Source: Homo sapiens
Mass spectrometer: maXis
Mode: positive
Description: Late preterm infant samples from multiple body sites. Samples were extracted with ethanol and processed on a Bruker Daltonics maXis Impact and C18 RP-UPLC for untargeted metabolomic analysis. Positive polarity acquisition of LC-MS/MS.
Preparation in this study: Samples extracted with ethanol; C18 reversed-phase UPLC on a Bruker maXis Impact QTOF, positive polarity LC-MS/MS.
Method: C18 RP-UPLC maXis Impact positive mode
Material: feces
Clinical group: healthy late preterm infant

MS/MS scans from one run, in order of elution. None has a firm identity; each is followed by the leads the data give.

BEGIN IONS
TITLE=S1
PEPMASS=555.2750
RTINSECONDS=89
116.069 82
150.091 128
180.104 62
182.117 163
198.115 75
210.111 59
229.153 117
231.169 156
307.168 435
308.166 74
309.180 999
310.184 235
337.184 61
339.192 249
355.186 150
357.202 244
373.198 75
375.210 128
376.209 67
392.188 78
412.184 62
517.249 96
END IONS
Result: Losses from the precursor: C6H12O6 to 375.210, C12H20O10 to 231.169. By mass alone: 116.069 C5H10NO2+. Ranked ion formulas (unconfirmed): C27H43N2O8S+ 0.10. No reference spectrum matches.

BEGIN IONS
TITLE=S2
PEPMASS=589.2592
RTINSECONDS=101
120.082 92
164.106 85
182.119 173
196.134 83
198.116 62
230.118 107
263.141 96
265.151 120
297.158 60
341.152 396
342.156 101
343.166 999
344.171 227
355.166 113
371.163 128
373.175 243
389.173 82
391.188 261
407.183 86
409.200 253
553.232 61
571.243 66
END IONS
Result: Losses from the precursor: C6H12O6 to 409.200, C12H20O10 to 265.151. No confident formula. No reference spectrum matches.

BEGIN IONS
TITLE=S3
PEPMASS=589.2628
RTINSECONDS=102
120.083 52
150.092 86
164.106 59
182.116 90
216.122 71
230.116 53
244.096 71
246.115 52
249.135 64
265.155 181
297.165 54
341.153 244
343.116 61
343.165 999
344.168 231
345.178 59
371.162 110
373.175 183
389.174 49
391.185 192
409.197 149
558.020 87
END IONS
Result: Ion formula probably C26H41N2O13+. (p = 0.65).
Assigned peaks: 120.083 = C8H10N+ | 150.092 = C9H12NO+ | 164.106 = C10H14NO+ | 182.116 = C10H16NO2+ | 216.122 = C10H18NO4+ | 230.116 = C14H16NO2+ | 244.096 = C14H14NO3+ | 249.135 = C11H21O6+ | 265.155 = C14H21N2O3+ | 341.153 = C12H25N2O9+ | 343.116 = C14H19N2O8+ | 389.174 = C13H29N2O11+ | 409.197 = C20H29N2O7+

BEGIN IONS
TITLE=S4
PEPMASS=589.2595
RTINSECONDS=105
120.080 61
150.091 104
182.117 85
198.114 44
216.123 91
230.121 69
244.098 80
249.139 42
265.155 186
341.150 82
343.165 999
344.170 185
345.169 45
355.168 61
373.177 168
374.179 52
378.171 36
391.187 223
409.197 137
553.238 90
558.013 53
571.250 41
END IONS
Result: Ion formula probably C26H41N2O13+. (p = 0.65).
Assigned peaks: 120.080 = C8H10N+ | 150.091 = C9H12NO+ | 182.117 = C10H16NO2+ | 198.114 = C10H16NO3+ | 216.123 = C10H18NO4+ | 244.098 = C14H14NO3+ | 249.139 = C17H17N2+ | 265.155 = C14H21N2O3+ | 355.168 = C13H27N2O9+ | 409.197 = C20H29N2O7+ | 553.238 = C26H37N2O11+ (2 H2O lost) | 571.250 = C26H39N2O12+ (H2O lost)

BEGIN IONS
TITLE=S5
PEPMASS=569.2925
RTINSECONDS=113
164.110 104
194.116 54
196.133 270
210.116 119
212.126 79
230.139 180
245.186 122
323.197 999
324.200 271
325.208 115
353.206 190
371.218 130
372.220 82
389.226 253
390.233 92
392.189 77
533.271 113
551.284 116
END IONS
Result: Losses from the precursor: H2O to 551.284, 2 H2O to 533.271, C6H12O6 to 389.226, C12H20O10 to 245.186. Ranked ion formulas (unconfirmed): C28H45N2O8S+ 0.09. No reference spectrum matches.

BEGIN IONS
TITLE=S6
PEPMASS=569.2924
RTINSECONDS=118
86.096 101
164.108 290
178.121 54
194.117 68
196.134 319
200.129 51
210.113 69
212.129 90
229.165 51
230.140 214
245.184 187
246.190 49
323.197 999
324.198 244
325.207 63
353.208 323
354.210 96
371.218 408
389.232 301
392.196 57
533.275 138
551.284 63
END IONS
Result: Losses from the precursor: 2 H2O to 533.275, C6H12O6 to 389.232, C12H20O10 to 245.184. By mass alone: 86.096 C5H12N+. Ranked ion formulas (unconfirmed): C24H45N2O13+ 0.18. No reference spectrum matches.

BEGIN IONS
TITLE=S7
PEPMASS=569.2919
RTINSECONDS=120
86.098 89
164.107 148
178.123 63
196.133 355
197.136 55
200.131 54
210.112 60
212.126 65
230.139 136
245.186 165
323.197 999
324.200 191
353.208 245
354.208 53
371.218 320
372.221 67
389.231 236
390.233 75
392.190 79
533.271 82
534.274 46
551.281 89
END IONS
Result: Losses from the precursor: C6H12O6 to 389.231, C12H20O10 to 245.186. By mass alone: 86.098 C5H12N+. Ranked ion formulas (unconfirmed): C24H45N2O13+ 0.26. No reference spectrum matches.

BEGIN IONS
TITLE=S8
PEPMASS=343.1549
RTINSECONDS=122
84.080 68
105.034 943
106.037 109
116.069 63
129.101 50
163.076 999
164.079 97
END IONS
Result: Tentatively Di(propylene glycol) dibenzoate, CC(COCC(C)OC(=O)c1ccccc1)OC(=O)c1ccccc1 (C20H22O5, [M+H]+). Likely class: Benzene and substituted derivatives. (p = 0.60).
Structure candidates for C20H22O5 [M+H]+, most likely first: Di(propylene glycol) dibenzoate, CC(COCC(C)OC(=O)c1ccccc1)OC(=O)c1ccccc1, p=0.60 | 2-(2-benzoyloxypropoxy)propyl benzoate, CC(COC(=O)c1ccccc1)OCC(C)OC(=O)c1ccccc1, p=0.11 | 3-(3-benzoyloxypropoxy)propyl benzoate, O=C(OCCCOCCCOC(=O)c1ccccc1)c1ccccc1, p=0.10 | 2-(1-benzoyloxypropan-2-yloxy)propyl benzoate, CC(COC(=O)c1ccccc1)OC(C)COC(=O)c1ccccc1, p=0.09 | not listed, p=0.10
Assigned peaks: 105.034 = C7H5O+ | 163.076 = C10H11O2+

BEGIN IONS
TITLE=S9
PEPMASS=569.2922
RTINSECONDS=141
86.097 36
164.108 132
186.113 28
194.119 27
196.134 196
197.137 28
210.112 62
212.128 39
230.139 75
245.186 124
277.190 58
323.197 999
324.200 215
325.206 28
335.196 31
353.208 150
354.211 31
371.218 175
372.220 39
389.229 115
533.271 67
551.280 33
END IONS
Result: Losses from the precursor: C6H12O6 to 389.229, C12H20O10 to 245.186. Ranked ion formulas (unconfirmed): C24H45N2O13+ 0.26. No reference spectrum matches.

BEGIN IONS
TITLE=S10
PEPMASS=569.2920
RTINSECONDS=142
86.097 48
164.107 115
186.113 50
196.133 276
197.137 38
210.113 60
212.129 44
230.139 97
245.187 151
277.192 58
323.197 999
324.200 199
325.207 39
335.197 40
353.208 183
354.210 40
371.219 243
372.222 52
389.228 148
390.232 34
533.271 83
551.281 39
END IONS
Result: Losses from the precursor: C6H12O6 to 389.228, C12H20O10 to 245.187. Ranked ion formulas (unconfirmed): C24H45N2O13+ 0.18. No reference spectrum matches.

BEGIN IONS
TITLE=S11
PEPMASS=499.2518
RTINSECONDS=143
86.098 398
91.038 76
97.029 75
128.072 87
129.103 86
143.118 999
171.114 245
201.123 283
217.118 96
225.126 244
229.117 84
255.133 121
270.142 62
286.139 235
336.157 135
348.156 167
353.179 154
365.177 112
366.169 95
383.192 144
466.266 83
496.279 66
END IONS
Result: By mass alone: 91.038 C3H7O3+, 86.098 C5H12N+. Commonly read as 86.098 (leucine or isoleucine immonium), though other structures fit. No confident formula. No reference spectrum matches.

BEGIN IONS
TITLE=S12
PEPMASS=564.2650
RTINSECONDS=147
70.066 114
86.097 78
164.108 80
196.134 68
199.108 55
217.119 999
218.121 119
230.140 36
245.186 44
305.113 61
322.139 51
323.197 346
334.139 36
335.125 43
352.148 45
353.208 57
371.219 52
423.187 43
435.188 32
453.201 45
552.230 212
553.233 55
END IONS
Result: By mass alone: 86.097 C5H12N+, 70.066 C4H8N+. No confident formula. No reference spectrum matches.

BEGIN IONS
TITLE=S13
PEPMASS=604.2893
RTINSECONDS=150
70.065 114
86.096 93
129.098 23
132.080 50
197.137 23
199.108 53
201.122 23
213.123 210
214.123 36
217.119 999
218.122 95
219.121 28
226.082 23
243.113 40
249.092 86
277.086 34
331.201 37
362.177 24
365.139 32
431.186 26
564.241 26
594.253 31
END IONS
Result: By mass alone: 86.096 C5H12N+, 70.065 C4H8N+. No confident formula. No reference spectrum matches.

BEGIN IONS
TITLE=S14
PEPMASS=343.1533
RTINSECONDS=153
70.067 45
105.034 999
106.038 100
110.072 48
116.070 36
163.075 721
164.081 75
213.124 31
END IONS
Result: Tentatively Di(propylene glycol) dibenzoate, CC(COCC(C)OC(=O)c1ccccc1)OC(=O)c1ccccc1 (C20H22O5, [M+H]+). (p = 0.60).
Structure candidates for C20H22O5 [M+H]+, most likely first: Di(propylene glycol) dibenzoate, CC(COCC(C)OC(=O)c1ccccc1)OC(=O)c1ccccc1, p=0.60 | 2-(2-benzoyloxypropoxy)propyl benzoate, CC(COC(=O)c1ccccc1)OCC(C)OC(=O)c1ccccc1, p=0.11 | 3-(3-benzoyloxypropoxy)propyl benzoate, O=C(OCCCOCCCOC(=O)c1ccccc1)c1ccccc1, p=0.10 | 2-(1-benzoyloxypropan-2-yloxy)propyl benzoate, CC(COC(=O)c1ccccc1)OC(C)COC(=O)c1ccccc1, p=0.09 | not listed, p=0.10
Assigned peaks: 105.034 = C7H5O+ | 163.075 = C10H11O2+

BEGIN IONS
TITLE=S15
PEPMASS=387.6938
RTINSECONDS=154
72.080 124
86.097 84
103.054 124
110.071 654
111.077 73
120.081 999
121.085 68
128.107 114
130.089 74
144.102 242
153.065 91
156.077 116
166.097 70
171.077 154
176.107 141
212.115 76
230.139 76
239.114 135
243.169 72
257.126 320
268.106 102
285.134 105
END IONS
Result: By mass alone: 86.097 C5H12N+, 72.080 C4H10N+. No confident formula. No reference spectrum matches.

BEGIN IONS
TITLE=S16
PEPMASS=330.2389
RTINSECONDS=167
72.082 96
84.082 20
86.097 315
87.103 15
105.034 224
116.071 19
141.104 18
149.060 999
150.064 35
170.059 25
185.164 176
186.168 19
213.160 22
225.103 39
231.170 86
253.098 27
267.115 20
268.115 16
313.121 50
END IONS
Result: By mass alone: 86.097 C5H12N+, 72.082 C4H10N+. Commonly read as 86.097 (leucine or isoleucine immonium), though other structures fit. Ranked ion formulas (unconfirmed): C16H32N3O4+ 0.49. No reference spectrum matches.

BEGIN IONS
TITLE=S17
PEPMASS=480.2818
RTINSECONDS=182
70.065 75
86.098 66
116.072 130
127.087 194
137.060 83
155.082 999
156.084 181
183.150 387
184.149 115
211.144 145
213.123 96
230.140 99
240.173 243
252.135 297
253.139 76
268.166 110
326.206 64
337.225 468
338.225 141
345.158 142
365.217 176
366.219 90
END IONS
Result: Tentatively CCC(C)C(NC(=O)C1CCCN1C(=O)CNC(=O)C1CCCN1)C(=O)N1CCCC1C(=O)O or a related isomer (C23H37N5O6, [M+H]+). Likely class: Polypeptides. (p = 0.54).
Structure candidates for C23H37N5O6 [M+H]+, most likely first: CCC(C)C(NC(=O)C1CCCN1C(=O)CNC(=O)C1CCCN1)C(=O)N1CCCC1C(=O)O, p=0.54 | CC(C)CC(NC(=O)C1CCCN1C(=O)CNC(=O)C1CCCN1)C(=O)N1CCCC1C(=O)O (in silico), p=0.03 | not listed, p=0.43
Assigned peaks: 70.065 = C4H8N+ | 86.098 = C5H12N+ | 116.072 = C5H10NO2+ | 127.087 = C6H11N2O+ | 137.060 = C8H9O2+ | 155.082 = C7H11N2O2+ | 183.150 = C10H19N2O+ | 211.144 = C11H19N2O2+ | 252.135 = C12H18N3O3+ | 268.166 = C13H22N3O3+ | 365.217 = C18H29N4O4+

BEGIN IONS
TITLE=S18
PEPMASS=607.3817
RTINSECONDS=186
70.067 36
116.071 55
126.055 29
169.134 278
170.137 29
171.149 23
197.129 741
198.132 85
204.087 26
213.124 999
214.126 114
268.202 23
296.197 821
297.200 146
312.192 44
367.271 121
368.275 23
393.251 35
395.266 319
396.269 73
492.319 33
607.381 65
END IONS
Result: Tentatively CC(C)C(NC(=O)C1CCCN1)C(=O)NC(C(=O)NC(C(=O)N1CCCC1C(=O)N1CCCC1C(=O)O)C(C)C)C(C)C or a related isomer (C30H50N6O7, [M+H]+). Likely class: Polypeptides. (p = 0.65).
Structure candidates for C30H50N6O7 [M+H]+, most likely first: CC(C)C(NC(=O)C1CCCN1)C(=O)NC(C(=O)NC(C(=O)N1CCCC1C(=O)N1CCCC1C(=O)O)C(C)C)C(C)C, p=0.65 | CC(C)C(N)C(=O)N1CCCC1C(=O)NC(C(=O)NC(C(=O)N1CCCC1C(=O)N1CCCC1C(=O)O)C(C)C)C(C)C (in silico), p=0.04 | not listed, p=0.31
Assigned peaks: 116.071 = C5H10NO2+ | 169.134 = C9H17N2O+ | 197.129 = C10H17N2O2+ | 213.124 = C10H17N2O3+ | 607.381 = precursor

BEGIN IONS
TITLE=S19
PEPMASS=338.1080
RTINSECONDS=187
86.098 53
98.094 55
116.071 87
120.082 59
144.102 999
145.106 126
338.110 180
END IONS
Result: By mass alone: 116.071 C5H10NO2+, 86.098 C5H12N+. Ranked ion formulas (unconfirmed): C16H20NO5S+ 0.22. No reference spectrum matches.

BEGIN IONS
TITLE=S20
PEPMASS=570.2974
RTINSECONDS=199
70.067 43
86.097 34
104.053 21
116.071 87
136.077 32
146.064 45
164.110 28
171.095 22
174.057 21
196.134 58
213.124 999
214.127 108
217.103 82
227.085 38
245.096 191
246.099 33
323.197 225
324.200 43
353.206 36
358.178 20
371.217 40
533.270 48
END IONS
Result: Likely formula C26H43N5O7S ([M+H]+, ion C26H44N5O7S+). This scan alone may not settle the call. (p = 0.75).
Assigned peaks: 70.067 = C4H8N+ | 116.071 = C5H10NO2+ | 146.064 = C6H12NOS+ | 196.134 = C11H18NO2+ | 213.124 = C10H17N2O3+

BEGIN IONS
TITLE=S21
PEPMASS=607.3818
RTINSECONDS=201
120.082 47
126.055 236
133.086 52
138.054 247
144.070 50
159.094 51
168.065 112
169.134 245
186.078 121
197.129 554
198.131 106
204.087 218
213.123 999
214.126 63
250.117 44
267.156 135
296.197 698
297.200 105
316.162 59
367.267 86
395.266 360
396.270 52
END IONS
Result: Tentatively CC(C)C(NC(=O)C1CCCN1)C(=O)NC(C(=O)NC(C(=O)N1CCCC1C(=O)N1CCCC1C(=O)O)C(C)C)C(C)C or a related isomer (C30H50N6O7, [M+H]+). Likely class: Polypeptides. (p = 0.61).
Structure candidates for C30H50N6O7 [M+H]+, most likely first: CC(C)C(NC(=O)C1CCCN1)C(=O)NC(C(=O)NC(C(=O)N1CCCC1C(=O)N1CCCC1C(=O)O)C(C)C)C(C)C, p=0.61 | CC(C)C(N)C(=O)N1CCCC1C(=O)NC(C(=O)NC(C(=O)N1CCCC1C(=O)N1CCCC1C(=O)O)C(C)C)C(C)C (in silico), p=0.04 | not listed, p=0.35
Assigned peaks: 120.082 = C8H10N+ | 126.055 = C6H8NO2+ | 138.054 = C7H8NO2+ | 159.094 = C10H11N2+ | 168.065 = C8H10NO3+ | 169.134 = C9H17N2O+ | 197.129 = C10H17N2O2+ | 213.123 = C10H17N2O3+ | 316.162 = C12H22N5O5+

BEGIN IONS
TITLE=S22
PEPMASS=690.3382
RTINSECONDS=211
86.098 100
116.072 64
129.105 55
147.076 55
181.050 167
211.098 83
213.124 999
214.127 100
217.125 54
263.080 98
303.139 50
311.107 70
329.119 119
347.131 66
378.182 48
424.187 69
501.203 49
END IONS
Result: By mass alone: 116.072 C5H10NO2+, 86.098 C5H12N+. No confident formula. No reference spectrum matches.
